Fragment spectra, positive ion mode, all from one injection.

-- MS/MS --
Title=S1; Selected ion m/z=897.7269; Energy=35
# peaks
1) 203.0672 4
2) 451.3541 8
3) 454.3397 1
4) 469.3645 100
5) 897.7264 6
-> Ion formula probably C55H102KO6+. Another ion of the same compound would help confirm this. Confidence 0.51. Observed at 12.3 min.

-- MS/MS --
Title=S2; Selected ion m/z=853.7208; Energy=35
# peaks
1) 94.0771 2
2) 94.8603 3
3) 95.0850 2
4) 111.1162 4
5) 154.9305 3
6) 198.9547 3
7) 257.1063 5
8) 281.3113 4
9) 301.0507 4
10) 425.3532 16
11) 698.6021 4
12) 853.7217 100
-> Ion formula probably C53H98NaO6+. This scan alone may not settle the call. Observed at 12.3 min.

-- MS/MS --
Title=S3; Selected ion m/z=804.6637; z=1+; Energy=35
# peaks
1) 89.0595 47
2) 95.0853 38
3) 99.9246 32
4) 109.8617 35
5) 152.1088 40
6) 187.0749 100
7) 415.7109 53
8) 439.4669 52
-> Ion formula probably C56H86NO2+. This scan alone may not settle the call. Much of the strong signal is not assigned to this ion. Observed at 12.3 min.

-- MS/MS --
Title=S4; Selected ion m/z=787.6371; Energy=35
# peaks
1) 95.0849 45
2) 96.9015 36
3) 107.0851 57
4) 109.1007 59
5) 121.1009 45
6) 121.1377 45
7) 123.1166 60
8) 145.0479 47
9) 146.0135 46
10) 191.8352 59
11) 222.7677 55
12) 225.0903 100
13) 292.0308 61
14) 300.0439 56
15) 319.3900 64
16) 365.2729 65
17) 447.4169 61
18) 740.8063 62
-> Composition C56H83O2+; not identified further. This scan alone may not settle the call. Much of the strong signal is not assigned to this ion. Observed at 12.3 min.

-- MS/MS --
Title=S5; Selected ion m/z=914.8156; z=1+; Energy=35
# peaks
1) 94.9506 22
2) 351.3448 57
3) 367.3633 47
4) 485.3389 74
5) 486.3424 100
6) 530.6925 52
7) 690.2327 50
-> Ion formula probably C58H108NO6+. Much of the strong signal is not assigned to this ion. Observed at 12.3 min.

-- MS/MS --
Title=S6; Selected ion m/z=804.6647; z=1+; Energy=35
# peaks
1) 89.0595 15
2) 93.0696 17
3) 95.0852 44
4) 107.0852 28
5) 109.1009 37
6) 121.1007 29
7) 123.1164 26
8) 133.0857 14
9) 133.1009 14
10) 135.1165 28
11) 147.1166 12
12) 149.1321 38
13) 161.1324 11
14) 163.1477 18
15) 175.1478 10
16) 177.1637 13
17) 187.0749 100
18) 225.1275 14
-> Ion C56H86NO2+, likely [M+NH4]+ of C56H82O2; structure open. Class: Prenol lipids. Confidence 0.76. Observed at 12.2 min.
Peak formulas, by exact mass: 93.0696: C7H9+ | 95.0852: C7H11+ | 107.0852: C8H11+ | 109.1009: C8H13+ | 121.1007: C9H13+ | 123.1164: C9H15+ | 135.1165: C10H15+ | 147.1166: C11H15+ | 149.1321: C11H17+ | 161.1324: C12H17+ | 163.1477: C12H19+ | 175.1478: C13H19+ | 177.1637: C13H21+ | 187.0749: C12H11O2+ | 225.1275: C16H17O+
Possible structures for C56H82O2 [M+NH4]+ (probability): 0.30 menaquinol-9, CC(C)=CCCC(C)=CCCC(C)=CCCC(C)=CCCC(C)=CCCC(C)=CCCC(C)=CCCC(C)=CCCC(C)=CCc1c(C)c(O)c2ccccc2c1O | 0.04 CCC(C)=CCCC(C)=CCCC(C)=CCCC(C)=CCCC(C)=CCCC(C)=CCCC(C)=CCC(C)CCCC(C)=CCC1=C(C)C(=O)c2ccccc2C1=O | 0.66 not listed

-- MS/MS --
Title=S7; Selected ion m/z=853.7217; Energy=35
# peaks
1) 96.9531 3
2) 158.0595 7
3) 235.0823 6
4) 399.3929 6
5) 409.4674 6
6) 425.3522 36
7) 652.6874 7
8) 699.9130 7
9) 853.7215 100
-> Ion formula probably C53H98NaO6+. This scan alone may not settle the call. Observed at 12.3 min.

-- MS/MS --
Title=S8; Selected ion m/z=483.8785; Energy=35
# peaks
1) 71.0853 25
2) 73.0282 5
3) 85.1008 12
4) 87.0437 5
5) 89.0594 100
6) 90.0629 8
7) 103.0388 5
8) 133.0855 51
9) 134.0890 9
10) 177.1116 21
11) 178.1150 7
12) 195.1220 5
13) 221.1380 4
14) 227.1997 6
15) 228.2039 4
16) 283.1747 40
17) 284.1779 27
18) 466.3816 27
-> Fragments with one fitting formula: 89.0594 C4H9O2+, 85.1008 C6H13+, 71.0853 C5H11+. Possible markers: 89.0594 (polyethylene glycol unit). The spectrum may be mixed. Observed at 12.2 min.

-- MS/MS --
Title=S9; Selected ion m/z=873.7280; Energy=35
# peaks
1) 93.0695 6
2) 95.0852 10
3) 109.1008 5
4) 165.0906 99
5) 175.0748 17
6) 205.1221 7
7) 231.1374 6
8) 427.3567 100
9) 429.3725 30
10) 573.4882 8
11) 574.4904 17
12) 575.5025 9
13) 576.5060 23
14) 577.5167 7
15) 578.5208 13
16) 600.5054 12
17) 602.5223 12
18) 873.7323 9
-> Ion formula probably C56H98NaO5+. Another ion of the same compound would help confirm this. Confidence 0.86. The spectrum may be mixed. Observed at 12.2 min.
Peak formulas, by exact mass: 93.0695: C7H9+ | 95.0852: C7H11+ | 109.1008: C8H13+ | 165.0906: C10H13O2+ | 175.0748: C11H11O2+ | 205.1221: C13H17O2+ | 231.1374: C15H19O2+ | 427.3567: C29H47O2+ | 429.3725: C29H49O2+ | 573.4882: C37H65O4+ | 575.5025: C37H67O4+ | 873.7323: C56H98NaO5+ precursor

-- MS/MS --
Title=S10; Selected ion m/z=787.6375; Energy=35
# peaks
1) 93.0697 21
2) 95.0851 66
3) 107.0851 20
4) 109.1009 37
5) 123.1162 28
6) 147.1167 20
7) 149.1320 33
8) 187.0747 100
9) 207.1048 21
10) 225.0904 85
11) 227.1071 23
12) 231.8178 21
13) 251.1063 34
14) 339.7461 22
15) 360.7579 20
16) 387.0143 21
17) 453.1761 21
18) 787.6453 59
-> Fragments with one fitting formula: 149.1320 C11H17+, 147.1167 C11H15+, 123.1162 C9H15+, 109.1009 C8H13+, 107.0851 C8H11+, 95.0851 C7H11+, 93.0697 C7H9+. Observed at 12.2 min.

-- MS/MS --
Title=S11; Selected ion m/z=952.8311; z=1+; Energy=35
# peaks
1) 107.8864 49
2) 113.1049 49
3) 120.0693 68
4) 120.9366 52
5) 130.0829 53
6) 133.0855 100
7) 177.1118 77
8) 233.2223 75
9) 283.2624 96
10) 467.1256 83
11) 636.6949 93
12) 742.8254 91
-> Ion formula probably C61H110NO6+. Observed at 12.3 min.

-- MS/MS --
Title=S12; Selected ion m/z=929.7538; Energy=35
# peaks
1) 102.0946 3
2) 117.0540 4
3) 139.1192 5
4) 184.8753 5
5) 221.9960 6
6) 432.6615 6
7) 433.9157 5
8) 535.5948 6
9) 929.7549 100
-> Ion formula probably C61H101O6+. This scan alone may not settle the call. Observed at 12.3 min.

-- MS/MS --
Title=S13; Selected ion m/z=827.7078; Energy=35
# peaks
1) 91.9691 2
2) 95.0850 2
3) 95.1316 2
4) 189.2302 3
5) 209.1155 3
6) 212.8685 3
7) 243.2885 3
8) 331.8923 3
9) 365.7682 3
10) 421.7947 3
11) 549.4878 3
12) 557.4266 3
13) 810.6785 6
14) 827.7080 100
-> Composition C51H96NaO6+; not identified further. This scan alone may not settle the call. Observed at 12.3 min.

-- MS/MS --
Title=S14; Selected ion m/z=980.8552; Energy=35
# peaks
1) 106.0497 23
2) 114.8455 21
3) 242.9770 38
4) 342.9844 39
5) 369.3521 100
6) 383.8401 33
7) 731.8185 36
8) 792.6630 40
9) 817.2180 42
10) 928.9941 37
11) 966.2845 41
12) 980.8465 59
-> Ion formula probably C63H112NO6+. What was isolated is the M+2 isotope of that ion. Observed at 12.3 min.

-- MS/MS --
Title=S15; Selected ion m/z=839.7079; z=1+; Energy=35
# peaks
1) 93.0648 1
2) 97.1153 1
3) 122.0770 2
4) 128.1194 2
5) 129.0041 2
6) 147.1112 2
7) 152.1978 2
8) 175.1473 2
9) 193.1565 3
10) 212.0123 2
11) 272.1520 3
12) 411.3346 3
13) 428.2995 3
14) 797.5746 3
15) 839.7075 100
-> Ion formula probably C54H95O6+. This scan alone may not settle the call. Observed at 12.2 min.

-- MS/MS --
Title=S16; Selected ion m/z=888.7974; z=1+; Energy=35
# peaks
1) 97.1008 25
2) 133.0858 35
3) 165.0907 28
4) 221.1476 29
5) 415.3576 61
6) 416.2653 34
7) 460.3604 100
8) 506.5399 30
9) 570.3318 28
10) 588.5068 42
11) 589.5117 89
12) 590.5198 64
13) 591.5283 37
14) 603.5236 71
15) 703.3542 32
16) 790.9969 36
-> Ion formula probably C56H106NO6+. This scan alone may not settle the call. Observed at 12.2 min.

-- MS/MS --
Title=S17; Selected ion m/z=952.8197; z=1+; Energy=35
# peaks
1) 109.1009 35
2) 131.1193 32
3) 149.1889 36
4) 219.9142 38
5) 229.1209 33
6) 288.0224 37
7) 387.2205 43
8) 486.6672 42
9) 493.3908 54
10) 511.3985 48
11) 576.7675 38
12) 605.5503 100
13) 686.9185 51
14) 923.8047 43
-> Composition C61H108NO6+; not identified further. What was isolated is the M+2 isotope of that ion. Observed at 12.2 min.

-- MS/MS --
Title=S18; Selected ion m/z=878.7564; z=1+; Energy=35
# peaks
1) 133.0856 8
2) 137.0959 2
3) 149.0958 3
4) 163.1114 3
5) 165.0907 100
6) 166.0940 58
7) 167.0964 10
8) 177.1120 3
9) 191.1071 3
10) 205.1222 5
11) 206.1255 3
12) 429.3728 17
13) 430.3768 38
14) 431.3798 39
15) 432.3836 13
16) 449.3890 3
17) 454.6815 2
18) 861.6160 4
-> Fragments with one fitting formula: 165.0907 C10H13O2+. Observed at 12.3 min.

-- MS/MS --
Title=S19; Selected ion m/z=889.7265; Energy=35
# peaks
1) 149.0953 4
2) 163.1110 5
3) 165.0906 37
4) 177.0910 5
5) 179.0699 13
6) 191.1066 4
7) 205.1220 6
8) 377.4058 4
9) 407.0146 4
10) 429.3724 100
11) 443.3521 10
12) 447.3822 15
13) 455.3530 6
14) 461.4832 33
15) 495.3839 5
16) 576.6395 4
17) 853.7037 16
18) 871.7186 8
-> Ion formula probably C58H97O6+. Confidence 0.66. Observed at 12.3 min.
Peak formulas, by exact mass: 163.1110: C11H15O+ | 165.0906: C10H13O2+ | 177.0910: C11H13O2+ | 179.0699: C10H11O3+ | 191.1066: C12H15O2+ | 205.1220: C13H17O2+ | 429.3724: C29H49O2+ | 443.3521: C29H47O3+ | 447.3822: C29H51O3+ | 853.7037: C58H93O4+ loss of 2 H2O

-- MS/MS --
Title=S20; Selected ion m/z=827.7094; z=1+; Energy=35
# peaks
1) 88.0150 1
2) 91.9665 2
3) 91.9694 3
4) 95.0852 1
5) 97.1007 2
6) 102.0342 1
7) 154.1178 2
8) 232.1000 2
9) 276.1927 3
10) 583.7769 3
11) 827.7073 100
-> Ion formula probably C51H96NaO6+. This scan alone may not settle the call. Observed at 12.2 min.

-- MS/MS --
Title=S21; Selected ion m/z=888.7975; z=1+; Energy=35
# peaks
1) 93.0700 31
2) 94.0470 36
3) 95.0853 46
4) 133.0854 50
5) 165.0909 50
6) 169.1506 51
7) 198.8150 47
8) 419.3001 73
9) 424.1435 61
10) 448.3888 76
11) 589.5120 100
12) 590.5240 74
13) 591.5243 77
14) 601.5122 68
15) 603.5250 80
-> Ion formula probably C56H106NO6+. Observed at 12.3 min.

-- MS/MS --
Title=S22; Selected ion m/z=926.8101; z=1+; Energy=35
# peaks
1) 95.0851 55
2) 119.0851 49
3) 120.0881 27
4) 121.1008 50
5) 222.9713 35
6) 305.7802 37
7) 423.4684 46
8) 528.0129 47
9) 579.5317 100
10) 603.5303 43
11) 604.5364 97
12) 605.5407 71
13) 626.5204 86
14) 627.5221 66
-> Ion formula probably C59H106NO6+. What was isolated is the M+2 isotope of that ion. Observed at 12.3 min.

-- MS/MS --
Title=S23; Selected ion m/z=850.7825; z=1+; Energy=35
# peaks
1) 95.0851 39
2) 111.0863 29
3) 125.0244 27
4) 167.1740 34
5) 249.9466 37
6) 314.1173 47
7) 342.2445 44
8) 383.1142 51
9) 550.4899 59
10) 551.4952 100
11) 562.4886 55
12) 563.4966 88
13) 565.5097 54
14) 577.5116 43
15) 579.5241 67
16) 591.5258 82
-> Composition C53H104NO6+; not identified further. Observed at 12.3 min.

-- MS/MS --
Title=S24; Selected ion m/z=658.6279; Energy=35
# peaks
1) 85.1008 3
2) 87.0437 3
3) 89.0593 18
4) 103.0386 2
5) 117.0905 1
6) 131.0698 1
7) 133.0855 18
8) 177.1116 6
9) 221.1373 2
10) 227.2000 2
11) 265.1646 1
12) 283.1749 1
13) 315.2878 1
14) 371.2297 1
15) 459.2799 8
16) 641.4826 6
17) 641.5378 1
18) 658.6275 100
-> Fragments with one fitting formula: 131.0698 C6H11O3+, 117.0905 C6H13O2+, 103.0386 C4H7O3+, 89.0593 C4H9O2+, 87.0437 C4H7O2+, 85.1008 C6H13+. Possible markers: 89.0593 (polyethylene glycol unit). The spectrum may be mixed. Observed at 12.3 min.

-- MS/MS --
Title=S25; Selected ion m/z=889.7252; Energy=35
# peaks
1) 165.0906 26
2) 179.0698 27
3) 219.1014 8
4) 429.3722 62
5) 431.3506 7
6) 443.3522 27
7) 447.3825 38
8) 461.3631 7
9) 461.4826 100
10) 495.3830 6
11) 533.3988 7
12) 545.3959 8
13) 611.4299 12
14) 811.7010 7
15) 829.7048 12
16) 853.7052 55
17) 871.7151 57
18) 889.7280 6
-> Ion formula probably C56H98NaO6+. Another ion of the same compound would help confirm this. Confidence 0.72. The spectrum may be mixed. Observed at 12.3 min.
Peak formulas, by exact mass: 165.0906: C10H13O2+ | 179.0698: C10H11O3+ | 219.1014: C13H15O3+ | 429.3722: C29H49O2+ | 431.3506: C28H47O3+ | 443.3522: C29H47O3+ | 447.3825: C29H51O3+ | 495.3830: C33H51O3+ | 545.3959: C35H54NaO3+ | 871.7151: C56H96NaO5+ loss of H2O | 889.7280: C56H98NaO6+ precursor

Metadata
Source: Homo sapiens
Mass spectrometer: Obitrap ID-X Tribrid
Method: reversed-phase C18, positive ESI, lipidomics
Material: tibial bone
Clinical group: deceased body donor
Decomposition stage: Skeletonised
Time: 219 days post-mortem
Data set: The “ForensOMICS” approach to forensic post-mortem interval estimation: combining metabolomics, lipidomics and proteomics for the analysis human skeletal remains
